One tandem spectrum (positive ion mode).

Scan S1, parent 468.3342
373.274 999 C24H37O3+ (C2H9NO3 lost)
355.263 940 C24H35O2+ (C2H11NO4 lost)
356.266 287
429.262 252
374.277 239
147.117 214 C11H15+
107.086 191 C8H11+
159.117 175 C12H15+
119.086 170 C9H11+
109.101 158 C8H13+
81.070 156 C6H9+
161.135 148
247.169 142 C16H23O2+
133.102 131 C10H13+
60.045 123
135.117 122 C10H15+
199.151 121
93.071 120 C7H9+
95.086 120 C7H11+
213.167 110
105.071 107
173.135 101
261.189 100
405.270 98
121.102 92
447.357 91
131.087 91
231.178 90
145.103 86
61.040 82
149.135 81
211.151 80
337.257 75 C17H37O6+ (C9H9N lost)
185.135 74
245.157 74
143.087 71
Annotation: Best ion formula, uncertain: C26H46NO6+. A better scan would help confirm this. It comes off at 258 s.

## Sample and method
Sample origin: Mus musculus
Mass spectrometer: Q-Exactive
Preparation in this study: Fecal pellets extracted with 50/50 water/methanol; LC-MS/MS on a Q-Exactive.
Medium: high-fat diet
Genotype: LDLR knockout
Dose: 8 weeks
Extract: 50/50 water/methanol
Cage: 3
Material: feces
Setting: On counter
Latitude and longitude as deposited: 32.84 N, 117.26 W
Time: collection 3
Treatment: room air control
Project: Mouse Fecal Metabolites
Tags: Mouse, Fecal, Feces
Repository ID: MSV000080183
